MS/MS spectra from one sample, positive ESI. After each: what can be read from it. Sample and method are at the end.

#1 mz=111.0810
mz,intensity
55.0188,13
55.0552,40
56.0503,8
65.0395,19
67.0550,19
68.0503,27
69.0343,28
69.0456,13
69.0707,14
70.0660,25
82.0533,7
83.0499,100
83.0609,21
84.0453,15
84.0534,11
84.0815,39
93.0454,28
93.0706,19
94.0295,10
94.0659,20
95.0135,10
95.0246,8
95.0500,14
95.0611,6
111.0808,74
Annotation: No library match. No formula scored well. Mass differences fit H2O to 93.0706, C2H4 to 83.0499, C3H6 to 69.0343, C2H6O to 65.0395. By mass alone: 95.0611 C5H7N2+, 95.0500 C6H7O+, 93.0706 C7H9+, 83.0609 C4H7N2+, 83.0499 C5H7O+, 70.0660 C4H8N+, 69.0707 C5H9+, 69.0456 C3H5N2+, 69.0343 C4H5O+, 68.0503 C4H6N+, 67.0550 C5H7+. Often a marker: 70.0660 (proline immonium); isomers are possible. Eluted at 6.4 min.

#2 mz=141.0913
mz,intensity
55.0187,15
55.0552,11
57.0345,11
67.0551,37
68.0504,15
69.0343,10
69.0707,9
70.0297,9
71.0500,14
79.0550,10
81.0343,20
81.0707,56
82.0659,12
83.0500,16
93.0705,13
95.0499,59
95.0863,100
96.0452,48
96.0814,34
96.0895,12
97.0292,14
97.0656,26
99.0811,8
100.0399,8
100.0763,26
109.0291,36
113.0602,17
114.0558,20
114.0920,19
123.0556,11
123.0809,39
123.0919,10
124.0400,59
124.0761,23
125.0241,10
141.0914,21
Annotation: C8H13O2+; most likely C8H12O2 as [M+H]+. No structure assigned. Eluted at 6.4 min.
Fragment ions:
- m/z 141.0914 C8H13O2+ precursor
- m/z 123.0809 C8H11O+ (loss of H2O)
- m/z 113.0602 C6H9O2+ (loss of C2H4)
- m/z 99.0811 C6H11O+ (loss of C2H2O)
- m/z 97.0656 C6H9O+ (loss of C2H4O)
- m/z 97.0292 C5H5O2+ (loss of C3H8)
- m/z 95.0863 C7H11+ (loss of CH2O2)
- m/z 95.0499 C6H7O+ (loss of C2H6O)
- m/z 93.0705 C7H9+ (loss of CH4O2)
- m/z 83.0500 C5H7O+ (loss of C3H6O)
- m/z 81.0707 C6H9+ (loss of C2H4O2)
- m/z 81.0343 C5H5O+ (loss of C3H8O)
- m/z 79.0550 C6H7+ (loss of C2H6O2)
- m/z 71.0500 C4H7O+ (loss of C4H6O)
- m/z 69.0707 C5H9+ (loss of C3H4O2)
- m/z 69.0343 C4H5O+ (loss of C4H8O)
- m/z 67.0551 C5H7+ (loss of C3H6O2)
- m/z 57.0345 C3H5O+ (loss of C5H8O)
- m/z 55.0552 C4H7+ (loss of C4H6O2)
- m/z 55.0187 C3H3O+ (loss of C5H10O)

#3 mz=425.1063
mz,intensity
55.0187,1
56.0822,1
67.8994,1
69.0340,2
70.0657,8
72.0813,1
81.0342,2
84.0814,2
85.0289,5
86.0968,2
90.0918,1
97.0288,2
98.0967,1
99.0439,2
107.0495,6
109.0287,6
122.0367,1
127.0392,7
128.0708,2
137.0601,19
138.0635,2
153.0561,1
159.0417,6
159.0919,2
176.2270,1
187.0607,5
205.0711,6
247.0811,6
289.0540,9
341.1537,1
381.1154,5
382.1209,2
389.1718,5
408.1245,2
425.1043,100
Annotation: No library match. No formula scored well. By mass alone: 128.0708 C6H10NO2+, 127.0392 C6H7O3+, 109.0287 C6H5O2+, 107.0495 C7H7O+, 98.0967 C6H12N+, 97.0288 C5H5O2+, 90.0918 C4H12NO+, 86.0968 C5H12N+, 85.0289 C4H5O2+, 84.0814 C5H10N+, 81.0342 C5H5O+, 72.0813 C4H10N+, 70.0657 C4H8N+, 69.0340 C4H5O+. Often a marker: 70.0657 (proline immonium); isomers are possible. Eluted at 6.4 min.

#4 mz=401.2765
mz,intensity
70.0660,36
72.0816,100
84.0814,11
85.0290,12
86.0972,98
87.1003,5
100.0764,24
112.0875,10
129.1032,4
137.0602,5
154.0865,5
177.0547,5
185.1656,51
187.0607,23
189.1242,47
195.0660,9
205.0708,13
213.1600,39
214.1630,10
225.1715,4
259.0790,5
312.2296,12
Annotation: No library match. Ranked ion formulas (unconfirmed): C19H37N4O5+ (82% of fragment height). By mass alone: 112.0875 C5H10N3+, 100.0764 C5H10NO+, 86.0972 C5H12N+, 85.0290 C4H5O2+, 84.0814 C5H10N+, 72.0816 C4H10N+, 70.0660 C4H8N+. Often a marker: 86.0972 (leucine or isoleucine immonium), 70.0660 (proline immonium); isomers are possible. Eluted at 6.4 min.

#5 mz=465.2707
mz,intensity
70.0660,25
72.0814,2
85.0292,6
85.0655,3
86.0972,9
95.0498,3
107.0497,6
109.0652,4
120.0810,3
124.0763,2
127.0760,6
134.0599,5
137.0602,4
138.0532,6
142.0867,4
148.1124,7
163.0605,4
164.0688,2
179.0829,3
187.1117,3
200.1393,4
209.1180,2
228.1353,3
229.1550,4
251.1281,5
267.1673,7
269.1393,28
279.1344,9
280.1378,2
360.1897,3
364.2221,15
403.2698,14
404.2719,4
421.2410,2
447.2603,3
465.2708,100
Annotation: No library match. No formula scored well. By mass alone: 148.1124 C10H14N+, 142.0867 C7H12NO2+, 127.0760 C7H11O2+, 124.0763 C7H10NO+, 120.0810 C8H10N+, 109.0652 C7H9O+, 107.0497 C7H7O+, 95.0498 C6H7O+, 86.0972 C5H12N+, 85.0655 C5H9O+, 85.0292 C4H5O2+, 72.0814 C4H10N+, 70.0660 C4H8N+. Often a marker: 86.0972 (leucine or isoleucine immonium), 70.0660 (proline immonium); isomers are possible. Eluted at 6.4 min.

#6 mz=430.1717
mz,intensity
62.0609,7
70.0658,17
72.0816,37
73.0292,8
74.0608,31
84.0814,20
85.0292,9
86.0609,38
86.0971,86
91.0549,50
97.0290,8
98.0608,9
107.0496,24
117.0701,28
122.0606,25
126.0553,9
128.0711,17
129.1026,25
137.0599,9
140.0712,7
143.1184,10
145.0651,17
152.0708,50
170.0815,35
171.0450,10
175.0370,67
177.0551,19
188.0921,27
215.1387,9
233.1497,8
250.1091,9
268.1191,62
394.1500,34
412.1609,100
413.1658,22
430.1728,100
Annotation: C19H28NO10+; most likely C19H27NO10 as [M+H]+. No structure assigned. Eluted at 6.4 min.
Fragment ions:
- m/z 430.1728 C19H28NO10+ precursor
- m/z 268.1191 C13H18NO5+
- m/z 250.1091 C13H16NO4+
- m/z 188.0921 C8H14NO4+
- m/z 177.0551 C10H9O3+
- m/z 171.0450 C11H7O2+
- m/z 170.0815 C8H12NO3+
- m/z 152.0708 C8H10NO2+
- m/z 145.0651 C10H9O+
- m/z 140.0712 C7H10NO2+
- m/z 137.0599 C8H9O2+
- m/z 128.0711 C6H10NO2+
- m/z 126.0553 C6H8NO2+
- m/z 122.0606 C7H8NO+
- m/z 117.0701 C9H9+
- m/z 107.0496 C7H7O+
- m/z 98.0608 C5H8NO+
- m/z 97.0290 C5H5O2+
- m/z 91.0549 C7H7+
- m/z 86.0971 C5H12N+
- m/z 86.0609 C4H8NO+
- m/z 85.0292 C4H5O2+
- m/z 84.0814 C5H10N+
- m/z 74.0608 C3H8NO+
- m/z 73.0292 C3H5O2+
- m/z 72.0816 C4H10N+
- m/z 70.0658 C4H8N+
- m/z 62.0609 C2H8NO+

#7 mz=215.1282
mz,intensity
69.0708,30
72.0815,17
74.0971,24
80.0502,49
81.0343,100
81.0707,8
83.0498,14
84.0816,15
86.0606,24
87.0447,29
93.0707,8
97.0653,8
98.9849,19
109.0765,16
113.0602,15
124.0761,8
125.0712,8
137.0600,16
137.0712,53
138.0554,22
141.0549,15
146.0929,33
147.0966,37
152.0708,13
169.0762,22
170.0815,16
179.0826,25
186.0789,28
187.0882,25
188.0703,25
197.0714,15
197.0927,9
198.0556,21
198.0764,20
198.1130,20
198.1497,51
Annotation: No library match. No formula scored well. Mass differences fit C6H10O4 to 69.0708. By mass alone: 146.0929 C5H12N3O2+, 113.0602 C6H9O2+, 109.0765 C6H9N2+, 97.0653 C6H9O+, 93.0707 C7H9+, 87.0447 C4H7O2+, 84.0816 C5H10N+, 83.0498 C5H7O+, 81.0707 C6H9+, 81.0343 C5H5O+, 80.0502 C5H6N+, 74.0971 C4H12N+, 72.0815 C4H10N+. Eluted at 6.4 min.

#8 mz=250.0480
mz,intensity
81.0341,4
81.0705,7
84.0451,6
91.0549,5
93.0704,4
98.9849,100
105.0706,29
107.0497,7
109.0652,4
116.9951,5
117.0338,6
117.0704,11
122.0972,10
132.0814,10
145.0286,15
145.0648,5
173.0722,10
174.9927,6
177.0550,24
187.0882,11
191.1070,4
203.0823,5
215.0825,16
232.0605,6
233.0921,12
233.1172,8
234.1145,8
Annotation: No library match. Ranked ion formulas (unconfirmed): C8H13NO6P+ (49% of fragment height). By mass alone: 117.0338 C8H5O+, 107.0497 C7H7O+, 91.0549 C7H7+, 84.0451 C4H6NO+, 81.0705 C6H9+. Eluted at 6.4 min.

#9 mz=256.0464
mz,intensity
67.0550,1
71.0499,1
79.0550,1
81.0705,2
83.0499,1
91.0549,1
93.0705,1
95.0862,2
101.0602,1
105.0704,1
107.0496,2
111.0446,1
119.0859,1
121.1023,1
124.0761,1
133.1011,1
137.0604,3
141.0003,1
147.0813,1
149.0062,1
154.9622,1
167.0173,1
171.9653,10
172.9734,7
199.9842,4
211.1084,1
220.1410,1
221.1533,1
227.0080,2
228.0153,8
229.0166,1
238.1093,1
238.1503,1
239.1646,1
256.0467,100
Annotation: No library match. Ranked ion formulas (unconfirmed): C11H14NO2S2+ (86% of fragment height). Top candidate: [M+H]+ of C11H13NO2S2. If C11H14NO2S2+: peaks explained: 228.0153 C9H10NO2S2+, 199.9842 C7H6NO2S2+, 172.9734 C6H5O2S2+, 167.0173 C8H7O2S+, 149.0062 C8H5OS+, 147.0813 C10H11O+, 141.0003 C6H5O2S+, 137.0604 C8H9O2+, 133.1011 C10H13+, 124.0761 C7H10NO+, 121.1023 C9H13+, 119.0859 C9H11+, 111.0446 C6H7O2+, 107.0496 C7H7O+, 105.0704 C8H9+, 101.0602 C5H9O2+, 95.0862 C7H11+, 93.0705 C7H9+, 91.0549 C7H7+, 83.0499 C5H7O+, 81.0705 C6H9+, 79.0550 C6H7+, 71.0499 C4H7O+, 67.0550 C5H7+. Mass differences fit C2H4 to 228.0153, C4H8 to 199.9842. Eluted at 6.4 min.

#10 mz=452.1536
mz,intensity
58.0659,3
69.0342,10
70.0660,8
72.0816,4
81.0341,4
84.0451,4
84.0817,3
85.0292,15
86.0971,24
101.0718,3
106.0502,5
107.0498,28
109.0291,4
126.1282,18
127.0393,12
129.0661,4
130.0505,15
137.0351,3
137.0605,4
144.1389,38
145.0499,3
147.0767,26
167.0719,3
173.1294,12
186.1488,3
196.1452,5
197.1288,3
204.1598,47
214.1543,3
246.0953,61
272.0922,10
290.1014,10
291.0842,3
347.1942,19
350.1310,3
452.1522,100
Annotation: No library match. Ranked ion formulas (unconfirmed): C17H22N7O8+ (88% of fragment height). Mass differences fit C6H10O5 to 290.1014. By mass alone: 173.1294 C8H17N2O2+, 144.1389 C8H18NO+, 137.0605 C8H9O2+, 130.0505 C5H8NO3+, 127.0393 C6H7O3+, 126.1282 C8H16N+, 109.0291 C6H5O2+, 107.0498 C7H7O+, 106.0502 C3H8NO3+, 86.0971 C5H12N+, 85.0292 C4H5O2+, 84.0451 C4H6NO+, 81.0341 C5H5O+, 72.0816 C4H10N+, 70.0660 C4H8N+, 69.0342 C4H5O+, 58.0659 C3H8N+. Often a marker: 86.0971 (leucine or isoleucine immonium); isomers are possible. Eluted at 6.4 min.

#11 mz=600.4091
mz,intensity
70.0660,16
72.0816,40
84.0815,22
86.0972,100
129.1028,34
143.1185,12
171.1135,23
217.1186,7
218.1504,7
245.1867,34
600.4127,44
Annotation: C28H54N7O7+; most likely C28H53N7O7 as [M+H]+. No structure assigned. Eluted at 6.4 min.
Fragment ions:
- m/z 600.4127 C28H54N7O7+ precursor
- m/z 245.1867 C12H25N2O3+
- m/z 218.1504 C9H20N3O3+
- m/z 171.1135 C8H15N2O2+
- m/z 143.1185 C7H15N2O+
- m/z 129.1028 C6H13N2O+
- m/z 86.0972 C5H12N+
- m/z 84.0815 C5H10N+
- m/z 72.0816 C4H10N+
- m/z 70.0660 C4H8N+

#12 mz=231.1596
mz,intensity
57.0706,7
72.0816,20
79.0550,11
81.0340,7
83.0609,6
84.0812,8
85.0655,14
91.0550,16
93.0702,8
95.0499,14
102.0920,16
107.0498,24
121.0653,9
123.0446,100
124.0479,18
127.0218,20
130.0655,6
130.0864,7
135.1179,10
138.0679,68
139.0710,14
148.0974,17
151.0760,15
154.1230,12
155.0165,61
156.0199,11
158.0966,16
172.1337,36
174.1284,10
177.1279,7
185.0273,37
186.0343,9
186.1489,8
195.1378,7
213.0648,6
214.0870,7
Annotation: C12H23O4+; most likely C12H22O4 as [M+H]+. No structure assigned. Much of the strong signal is not assigned to this ion. Eluted at 6.4 min.

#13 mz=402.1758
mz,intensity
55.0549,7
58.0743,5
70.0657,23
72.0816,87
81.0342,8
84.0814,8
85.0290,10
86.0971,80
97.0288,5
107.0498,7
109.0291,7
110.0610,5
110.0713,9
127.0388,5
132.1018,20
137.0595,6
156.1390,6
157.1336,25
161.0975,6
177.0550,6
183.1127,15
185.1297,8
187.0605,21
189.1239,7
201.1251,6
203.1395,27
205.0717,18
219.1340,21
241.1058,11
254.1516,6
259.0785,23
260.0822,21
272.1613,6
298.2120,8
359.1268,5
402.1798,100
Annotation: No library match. No formula scored well. By mass alone: 156.1390 C9H18NO+, 110.0610 C6H8NO+, 109.0291 C6H5O2+, 107.0498 C7H7O+, 97.0288 C5H5O2+, 86.0971 C5H12N+, 85.0290 C4H5O2+, 84.0814 C5H10N+, 81.0342 C5H5O+, 72.0816 C4H10N+, 70.0657 C4H8N+, 55.0549 C4H7+. Often a marker: 86.0971 (leucine or isoleucine immonium), 70.0657 (proline immonium); isomers are possible. Eluted at 6.4 min.

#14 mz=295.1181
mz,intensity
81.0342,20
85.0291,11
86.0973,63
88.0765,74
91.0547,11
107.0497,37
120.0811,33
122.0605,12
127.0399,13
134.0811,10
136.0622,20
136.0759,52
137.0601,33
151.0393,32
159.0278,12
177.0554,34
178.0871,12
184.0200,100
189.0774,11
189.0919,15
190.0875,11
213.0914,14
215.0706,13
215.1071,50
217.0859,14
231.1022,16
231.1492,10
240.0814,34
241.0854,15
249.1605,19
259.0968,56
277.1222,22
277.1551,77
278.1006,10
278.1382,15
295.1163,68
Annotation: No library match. No formula scored well. Mass differences fit 2 H2O to 259.0968, CH2O2 + H2O to 231.1022. By mass alone: 151.0393 C8H7O3+, 136.0622 C5H6N5+, 127.0399 C6H7O3+, 122.0605 C7H8NO+, 120.0811 C8H10N+, 107.0497 C7H7O+, 91.0547 C7H7+, 88.0765 C4H10NO+, 86.0973 C5H12N+, 85.0291 C4H5O2+, 81.0342 C5H5O+. Often a marker: 136.0622 (protonated adenine), 120.0811 (phenylalanine immonium), 86.0973 (leucine or isoleucine immonium); isomers are possible. Eluted at 6.4 min.

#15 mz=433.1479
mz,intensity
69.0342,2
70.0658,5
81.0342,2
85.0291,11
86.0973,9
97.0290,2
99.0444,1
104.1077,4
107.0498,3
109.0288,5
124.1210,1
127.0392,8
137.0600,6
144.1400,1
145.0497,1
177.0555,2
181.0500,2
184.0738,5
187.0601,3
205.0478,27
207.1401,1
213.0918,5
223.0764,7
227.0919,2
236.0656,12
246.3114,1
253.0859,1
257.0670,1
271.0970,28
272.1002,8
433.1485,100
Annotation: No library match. No formula scored well. By mass alone: 127.0392 C6H7O3+, 109.0288 C6H5O2+, 107.0498 C7H7O+, 104.1077 C5H14NO+, 99.0444 C5H7O2+, 97.0290 C5H5O2+, 86.0973 C5H12N+, 85.0291 C4H5O2+, 81.0342 C5H5O+, 70.0658 C4H8N+, 69.0342 C4H5O+. Often a marker: 70.0658 (proline immonium); isomers are possible. Eluted at 6.4 min.

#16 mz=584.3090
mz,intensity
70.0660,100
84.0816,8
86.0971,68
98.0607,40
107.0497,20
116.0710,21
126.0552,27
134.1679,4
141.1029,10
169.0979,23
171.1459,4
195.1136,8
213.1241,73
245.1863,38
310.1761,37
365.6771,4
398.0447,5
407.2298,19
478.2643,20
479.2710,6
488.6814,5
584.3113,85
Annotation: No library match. Ranked ion formulas (unconfirmed): C30H42N5O7+ (79% of fragment height). By mass alone: 169.0979 C8H13N2O2+, 141.1029 C7H13N2O+, 126.0552 C6H8NO2+, 116.0710 C5H10NO2+, 107.0497 C7H7O+, 98.0607 C5H8NO+, 86.0971 C5H12N+, 84.0816 C5H10N+, 70.0660 C4H8N+. Often a marker: 86.0971 (leucine or isoleucine immonium), 70.0660 (proline immonium); isomers are possible. Eluted at 6.5 min.

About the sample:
Source: Cyrtopodium glutiniferum
Mass spectrometer: Q Exactive Plus
Preparation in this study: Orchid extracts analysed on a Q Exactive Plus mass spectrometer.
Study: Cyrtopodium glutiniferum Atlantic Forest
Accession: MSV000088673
